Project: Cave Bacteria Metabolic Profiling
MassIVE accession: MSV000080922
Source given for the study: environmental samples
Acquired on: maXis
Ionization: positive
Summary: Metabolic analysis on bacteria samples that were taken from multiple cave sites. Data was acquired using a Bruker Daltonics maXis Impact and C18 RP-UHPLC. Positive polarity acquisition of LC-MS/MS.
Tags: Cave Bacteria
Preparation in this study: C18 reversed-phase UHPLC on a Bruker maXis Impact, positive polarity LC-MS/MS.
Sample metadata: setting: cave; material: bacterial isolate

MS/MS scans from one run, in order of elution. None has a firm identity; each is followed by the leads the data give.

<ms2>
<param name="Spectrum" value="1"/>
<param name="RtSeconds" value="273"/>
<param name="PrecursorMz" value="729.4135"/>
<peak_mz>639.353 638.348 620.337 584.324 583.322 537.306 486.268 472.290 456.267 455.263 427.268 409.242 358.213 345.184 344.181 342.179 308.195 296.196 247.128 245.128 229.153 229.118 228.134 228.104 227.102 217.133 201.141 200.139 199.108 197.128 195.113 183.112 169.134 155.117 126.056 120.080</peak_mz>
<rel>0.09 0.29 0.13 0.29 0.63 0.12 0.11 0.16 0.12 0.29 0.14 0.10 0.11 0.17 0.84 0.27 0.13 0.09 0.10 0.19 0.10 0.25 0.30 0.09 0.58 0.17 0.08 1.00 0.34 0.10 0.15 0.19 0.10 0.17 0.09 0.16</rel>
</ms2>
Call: Neutral losses: C3H9NO2 to 638.348.

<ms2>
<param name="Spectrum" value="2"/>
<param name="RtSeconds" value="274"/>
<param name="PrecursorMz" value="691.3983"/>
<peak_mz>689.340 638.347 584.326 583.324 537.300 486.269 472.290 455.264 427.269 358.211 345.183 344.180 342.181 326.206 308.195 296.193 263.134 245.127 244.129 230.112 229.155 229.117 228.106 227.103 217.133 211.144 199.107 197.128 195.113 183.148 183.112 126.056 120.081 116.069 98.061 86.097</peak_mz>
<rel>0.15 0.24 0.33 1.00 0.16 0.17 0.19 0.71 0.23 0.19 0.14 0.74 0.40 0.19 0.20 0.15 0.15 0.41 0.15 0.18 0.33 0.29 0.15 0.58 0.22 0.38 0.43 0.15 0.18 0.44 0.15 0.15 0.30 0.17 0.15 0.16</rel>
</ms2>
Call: Small ions: 116.069 C5H10NO2+, 86.097 C5H12N+.

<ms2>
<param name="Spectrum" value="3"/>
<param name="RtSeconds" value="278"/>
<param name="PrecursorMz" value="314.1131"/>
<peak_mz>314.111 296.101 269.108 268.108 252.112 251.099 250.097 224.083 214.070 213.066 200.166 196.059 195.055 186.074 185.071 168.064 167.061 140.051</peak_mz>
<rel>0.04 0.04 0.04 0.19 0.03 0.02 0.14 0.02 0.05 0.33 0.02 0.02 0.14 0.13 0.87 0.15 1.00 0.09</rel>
<assignment>"precursor" "C16H14N3O3+" "" "C15H14N3O2+" "" "" "C15H12N3O+" "" "" "C12H9N2O2+" "" "" "C12H7N2O+" "" "C11H9N2O+" "" "C11H7N2+" "C10H6N+"</assignment>
</ms2>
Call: Tentatively CC(O)C(NC(=O)c1cc2c(cn1)[nH]c1ccccc12)C(=O)O (C16H15N3O4, [M+H]+).
Possible structures for C16H15N3O4 [M+H]+ (probability): CC(O)C(NC(=O)c1cc2c(cn1)[nH]c1ccccc12)C(=O)O, p=0.61 | CC(O)C(NC(=O)c1nccc2c1[nH]c1ccccc12)C(=O)O (in silico), p=0.04 | something else, p=0.35

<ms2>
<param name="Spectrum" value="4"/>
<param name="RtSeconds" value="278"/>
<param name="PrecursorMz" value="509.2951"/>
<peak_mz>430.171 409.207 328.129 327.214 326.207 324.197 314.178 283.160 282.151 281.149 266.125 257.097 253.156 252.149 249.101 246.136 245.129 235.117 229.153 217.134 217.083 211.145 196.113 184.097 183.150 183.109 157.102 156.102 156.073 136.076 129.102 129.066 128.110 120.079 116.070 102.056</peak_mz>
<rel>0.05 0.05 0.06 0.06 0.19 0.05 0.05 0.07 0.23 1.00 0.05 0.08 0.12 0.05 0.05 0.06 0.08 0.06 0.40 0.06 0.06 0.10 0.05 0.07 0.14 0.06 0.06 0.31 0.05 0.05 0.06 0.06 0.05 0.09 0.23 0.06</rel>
<assignment>"" "C19H29N4O6+" "" "" "C16H28N3O4+" "" "" "C9H23N4O6+" "" "" "C10H20NO7+" "C19H13O+" "" "C16H18N3+" "C16H13N2O+" "" "C14H17N2O2+" "" "C11H21N2O3+" "C13H17N2O+" "C8H13N2O5+" "C11H19N2O2+" "C14H14N+" "C9H14NO3+" "C10H19N2O+" "C4H15N4O4+" "C12H13+" "C8H14NO2+" "" "C8H10NO+" "C6H13N2O+" "C5H9N2O2+" "" "C8H10N+" "C5H10NO2+" "C4H8NO2+"</assignment>
</ms2>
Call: Ion C25H41N4O7+, likely [M+H]+ of C25H40N4O7; structure open. Class: Polypeptides. This scan alone may not settle the call.

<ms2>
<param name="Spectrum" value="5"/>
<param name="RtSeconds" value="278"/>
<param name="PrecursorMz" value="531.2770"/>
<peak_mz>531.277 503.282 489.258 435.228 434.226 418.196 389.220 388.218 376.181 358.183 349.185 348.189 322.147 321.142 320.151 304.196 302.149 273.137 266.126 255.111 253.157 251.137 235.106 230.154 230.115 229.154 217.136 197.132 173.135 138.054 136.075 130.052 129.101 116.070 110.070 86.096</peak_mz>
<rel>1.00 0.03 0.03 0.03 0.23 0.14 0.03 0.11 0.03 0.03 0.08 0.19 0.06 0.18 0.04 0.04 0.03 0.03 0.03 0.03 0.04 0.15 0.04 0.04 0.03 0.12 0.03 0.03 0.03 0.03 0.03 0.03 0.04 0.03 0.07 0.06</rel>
<assignment>"precursor" "C24H40N4NaO6+" "C24H38N2NaO7+" "" "" "" "" "" "C17H27N3NaO5+" "" "" "" "" "" "" "" "" "" "" "" "" "" "" "" "" "" "C13H17N2O+" "" "C13H17+" "" "" "" "C6H13N2O+" "C5H10NO2+" "" "C5H12N+"</assignment>
</ms2>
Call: Ion C25H40N4NaO7+, likely [M+Na]+ of C25H40N4O7; structure open. This scan alone may not settle the call.

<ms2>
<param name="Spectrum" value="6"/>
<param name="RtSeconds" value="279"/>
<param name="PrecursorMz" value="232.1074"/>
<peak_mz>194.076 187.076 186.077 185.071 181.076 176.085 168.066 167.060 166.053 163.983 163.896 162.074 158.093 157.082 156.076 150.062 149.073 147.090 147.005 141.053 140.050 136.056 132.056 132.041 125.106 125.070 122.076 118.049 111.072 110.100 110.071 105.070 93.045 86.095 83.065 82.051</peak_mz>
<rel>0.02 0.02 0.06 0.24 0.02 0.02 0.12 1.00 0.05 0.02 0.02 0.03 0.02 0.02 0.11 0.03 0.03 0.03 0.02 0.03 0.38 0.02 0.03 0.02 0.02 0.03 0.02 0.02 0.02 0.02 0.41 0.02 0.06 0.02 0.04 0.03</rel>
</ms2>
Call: Tentative formulas, best first: C12H14N3O2+ (72% of fragment height). Top candidate: [M+H]+ of C12H13N3O2. Assuming C12H14N3O2+: fragment formulas: 185.071 C11H9N2O+, 167.060 C11H7N2+, 156.076 C6H10N3O2+, 140.050 C10H6N+, 110.071 C5H8N3+, 93.045 C5H5N2+.

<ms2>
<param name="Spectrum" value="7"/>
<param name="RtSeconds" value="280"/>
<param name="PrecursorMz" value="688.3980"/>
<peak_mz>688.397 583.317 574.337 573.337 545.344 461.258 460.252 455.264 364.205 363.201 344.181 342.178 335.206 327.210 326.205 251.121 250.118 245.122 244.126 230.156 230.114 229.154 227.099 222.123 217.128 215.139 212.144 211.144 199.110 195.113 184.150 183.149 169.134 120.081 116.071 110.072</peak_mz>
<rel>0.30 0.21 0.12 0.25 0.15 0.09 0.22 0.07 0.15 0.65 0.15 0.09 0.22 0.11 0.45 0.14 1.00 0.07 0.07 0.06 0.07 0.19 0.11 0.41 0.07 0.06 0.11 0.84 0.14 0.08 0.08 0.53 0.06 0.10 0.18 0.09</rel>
<assignment>"precursor" "" "" "" "" "" "" "" "" "" "" "" "" "" "" "" "C12H16N3O3+" "" "C5H18N5O6+" "" "" "C11H21N2O3+" "C5H15N4O6+" "C11H16N3O2+" "" "C10H19N2O3+" "" "C11H19N2O2+" "" "C10H15N2O2+" "" "C10H19N2O+" "C9H17N2O+" "C8H10N+" "C5H10NO2+" "C5H8N3+"</assignment>
</ms2>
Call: Best ion formula, uncertain: C34H54N7O8+.

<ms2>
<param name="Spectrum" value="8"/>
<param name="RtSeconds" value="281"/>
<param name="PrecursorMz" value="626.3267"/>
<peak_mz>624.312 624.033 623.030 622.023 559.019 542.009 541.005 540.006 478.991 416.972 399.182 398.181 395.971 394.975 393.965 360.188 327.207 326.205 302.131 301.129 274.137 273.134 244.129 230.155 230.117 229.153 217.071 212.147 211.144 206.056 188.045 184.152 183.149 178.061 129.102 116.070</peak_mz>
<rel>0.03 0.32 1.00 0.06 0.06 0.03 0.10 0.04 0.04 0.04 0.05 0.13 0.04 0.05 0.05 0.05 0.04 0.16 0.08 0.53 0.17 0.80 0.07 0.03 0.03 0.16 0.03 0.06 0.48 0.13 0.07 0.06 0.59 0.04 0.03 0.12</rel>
<assignment>"" "" "" "" "" "" "" "" "" "" "" "" "" "" "" "" "" "" "" "" "" "" "" "" "" "C11H21N2O3+" "" "" "C11H19N2O2+" "C9H8N3O3+" "C9H6N3O2+" "" "C10H19N2O+" "" "" "C5H10NO2+"</assignment>
</ms2>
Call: Ion C31H44N7O7+, likely [M+H]+ of C31H43N7O7; structure open.

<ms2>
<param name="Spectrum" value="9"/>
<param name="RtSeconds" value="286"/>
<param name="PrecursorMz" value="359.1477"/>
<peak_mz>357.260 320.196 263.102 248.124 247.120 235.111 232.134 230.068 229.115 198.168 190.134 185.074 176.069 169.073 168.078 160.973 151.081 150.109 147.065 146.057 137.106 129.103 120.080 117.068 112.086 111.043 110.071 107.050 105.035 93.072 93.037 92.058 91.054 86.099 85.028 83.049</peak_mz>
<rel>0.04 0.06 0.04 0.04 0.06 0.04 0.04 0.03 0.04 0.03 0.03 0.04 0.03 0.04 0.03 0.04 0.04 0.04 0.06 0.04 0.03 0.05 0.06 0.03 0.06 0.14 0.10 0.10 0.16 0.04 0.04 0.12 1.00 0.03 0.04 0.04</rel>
<assignment>"" "" "" "" "" "C17H15O+" "" "" "" "" "" "" "" "" "" "" "" "" "C6H11O4+" "" "" "" "" "" "" "C6H7O2+" "" "C7H7O+" "C7H5O+" "" "" "" "C7H7+" "" "C4H5O2+" ""</assignment>
</ms2>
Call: Best ion formula, uncertain: C20H23O6+.
Possible structures for C20H22O6 [M+H]+ (probability): OCC1OC(c2ccccc2)OC2C(CO)OC(c3ccccc3)OC12, p=0.20 | OC1COC(c2ccccc2)OC1C1OC(c2ccccc2)OCC1O, p=0.16 | OCC(O)C1OC(c2ccccc2)OC2COC(c3ccccc3)OC21, p=0.11 | something else, p=0.53

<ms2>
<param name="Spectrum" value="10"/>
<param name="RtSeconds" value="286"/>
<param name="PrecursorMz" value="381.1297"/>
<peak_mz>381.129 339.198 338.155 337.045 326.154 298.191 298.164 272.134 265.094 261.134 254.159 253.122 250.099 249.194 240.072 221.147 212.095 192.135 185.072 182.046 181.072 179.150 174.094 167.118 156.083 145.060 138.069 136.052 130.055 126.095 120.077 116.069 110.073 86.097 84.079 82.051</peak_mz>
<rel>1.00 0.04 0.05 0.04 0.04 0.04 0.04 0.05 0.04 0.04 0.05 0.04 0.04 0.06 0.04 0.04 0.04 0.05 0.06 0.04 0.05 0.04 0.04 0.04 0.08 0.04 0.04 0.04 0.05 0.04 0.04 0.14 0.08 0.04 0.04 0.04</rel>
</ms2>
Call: Small ions: 145.060 C5H9N2O3+, 116.069 C5H10NO2+, 86.097 C5H12N+.

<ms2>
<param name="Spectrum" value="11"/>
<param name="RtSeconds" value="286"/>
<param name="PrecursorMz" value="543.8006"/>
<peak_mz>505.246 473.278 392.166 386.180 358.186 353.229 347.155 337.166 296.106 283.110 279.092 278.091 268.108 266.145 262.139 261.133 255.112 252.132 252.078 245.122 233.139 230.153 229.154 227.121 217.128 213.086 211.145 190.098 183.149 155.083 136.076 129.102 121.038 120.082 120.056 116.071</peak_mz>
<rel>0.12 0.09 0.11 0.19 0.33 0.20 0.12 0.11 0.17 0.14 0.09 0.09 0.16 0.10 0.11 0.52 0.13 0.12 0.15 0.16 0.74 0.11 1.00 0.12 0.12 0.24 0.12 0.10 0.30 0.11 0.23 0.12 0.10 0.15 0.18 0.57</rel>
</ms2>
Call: Small ions: 116.071 C5H10NO2+.

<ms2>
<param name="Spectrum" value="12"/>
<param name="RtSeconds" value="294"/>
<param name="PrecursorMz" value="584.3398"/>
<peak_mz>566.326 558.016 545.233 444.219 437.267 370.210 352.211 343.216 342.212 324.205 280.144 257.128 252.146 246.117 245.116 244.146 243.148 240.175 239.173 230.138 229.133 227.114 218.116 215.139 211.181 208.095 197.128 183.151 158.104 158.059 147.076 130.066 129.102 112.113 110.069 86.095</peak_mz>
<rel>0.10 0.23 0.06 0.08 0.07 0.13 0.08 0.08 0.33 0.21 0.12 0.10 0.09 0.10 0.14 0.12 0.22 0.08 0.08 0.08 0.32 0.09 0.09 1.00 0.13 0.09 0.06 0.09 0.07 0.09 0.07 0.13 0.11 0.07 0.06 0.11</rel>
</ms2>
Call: Neutral losses: H2O to 566.326. Small ions: 112.113 C7H14N+, 86.095 C5H12N+.

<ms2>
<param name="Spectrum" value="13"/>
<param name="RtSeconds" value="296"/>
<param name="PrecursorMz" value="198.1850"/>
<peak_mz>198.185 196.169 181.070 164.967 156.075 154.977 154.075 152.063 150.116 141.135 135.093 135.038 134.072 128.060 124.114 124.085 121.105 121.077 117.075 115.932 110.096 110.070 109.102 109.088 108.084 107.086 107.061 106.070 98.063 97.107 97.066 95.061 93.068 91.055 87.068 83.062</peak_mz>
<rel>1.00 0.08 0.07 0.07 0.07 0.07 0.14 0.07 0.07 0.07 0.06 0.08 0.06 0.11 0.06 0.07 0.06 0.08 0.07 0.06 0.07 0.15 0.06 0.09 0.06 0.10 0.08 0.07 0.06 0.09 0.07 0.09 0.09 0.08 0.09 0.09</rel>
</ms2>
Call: Best ion formula, uncertain: C12H24NO+.

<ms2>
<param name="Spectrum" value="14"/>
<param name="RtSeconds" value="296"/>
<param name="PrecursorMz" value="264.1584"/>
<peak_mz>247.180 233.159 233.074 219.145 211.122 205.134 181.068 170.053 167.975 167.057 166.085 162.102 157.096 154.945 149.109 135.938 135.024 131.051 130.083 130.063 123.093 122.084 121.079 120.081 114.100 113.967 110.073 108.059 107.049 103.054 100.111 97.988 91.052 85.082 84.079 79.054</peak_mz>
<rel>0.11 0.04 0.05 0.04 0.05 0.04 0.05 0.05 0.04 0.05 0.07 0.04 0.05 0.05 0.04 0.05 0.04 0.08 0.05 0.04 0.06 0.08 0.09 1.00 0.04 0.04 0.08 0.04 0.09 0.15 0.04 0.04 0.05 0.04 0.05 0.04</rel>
<assignment>"" "" "" "" "" "" "" "" "" "" "C9H12NO2+" "" "" "" "" "" "" "C9H7O+" "" "" "" "" "" "C8H10N+" "" "" "" "" "C7H7O+" "C8H7+" "C6H14N+" "C3NO3+" "" "" "C5H10N+" "C6H7+"</assignment>
</ms2>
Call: [M+H]+ of C15H21NO3; a weak lead is Phe-C6:0, CCCCCC(=O)NC(Cc1ccccc1)C(=O)O or something close to it. Class: Carboxylic acids and derivatives.
Possible structures for C15H21NO3 [M+H]+ (probability): Phe-C6:0, CCCCCC(=O)NC(Cc1ccccc1)C(=O)O, p=0.37 | 2-(4-methylpentanoylamino)-3-phenylpropanoic acid, CC(C)CCC(=O)NC(Cc1ccccc1)C(=O)O, p=0.13 | something else, p=0.50

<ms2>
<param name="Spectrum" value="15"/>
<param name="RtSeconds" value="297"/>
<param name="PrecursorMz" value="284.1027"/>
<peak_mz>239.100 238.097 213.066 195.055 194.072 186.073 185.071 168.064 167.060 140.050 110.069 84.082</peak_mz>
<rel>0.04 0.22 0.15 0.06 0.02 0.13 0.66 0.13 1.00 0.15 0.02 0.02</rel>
<assignment>"" "C14H12N3O+" "C12H9N2O2+" "C12H7N2O+" "" "" "C11H9N2O+" "" "C11H7N2+" "C10H6N+" "" ""</assignment>
</ms2>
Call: Tentatively 2-(9H-pyrido[3,4-b]indole-3-carbonylamino)propanoic acid, CC(NC(=O)c1cc2c(cn1)[nH]c1ccccc12)C(=O)O (C15H13N3O3, [M+H]+). Class: Indoles and derivatives.
Possible structures for C15H13N3O3 [M+H]+ (probability): 2-(9H-pyrido[3,4-b]indole-3-carbonylamino)propanoic acid, CC(NC(=O)c1cc2c(cn1)[nH]c1ccccc12)C(=O)O, p=0.51 | CC(NC(=O)c1nccc2c1[nH]c1ccccc12)C(=O)O (in silico), p=0.08 | something else, p=0.41

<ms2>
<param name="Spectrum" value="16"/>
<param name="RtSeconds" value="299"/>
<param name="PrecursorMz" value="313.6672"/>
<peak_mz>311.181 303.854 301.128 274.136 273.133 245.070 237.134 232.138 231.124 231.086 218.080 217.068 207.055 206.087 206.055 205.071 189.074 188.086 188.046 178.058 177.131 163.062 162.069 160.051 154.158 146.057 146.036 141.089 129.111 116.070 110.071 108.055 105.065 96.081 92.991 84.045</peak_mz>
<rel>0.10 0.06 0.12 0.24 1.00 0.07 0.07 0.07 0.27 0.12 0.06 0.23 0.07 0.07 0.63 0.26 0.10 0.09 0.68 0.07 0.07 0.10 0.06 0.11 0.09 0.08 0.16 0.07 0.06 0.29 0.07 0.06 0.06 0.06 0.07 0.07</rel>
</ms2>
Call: Small ions: 84.045 C4H6NO+.
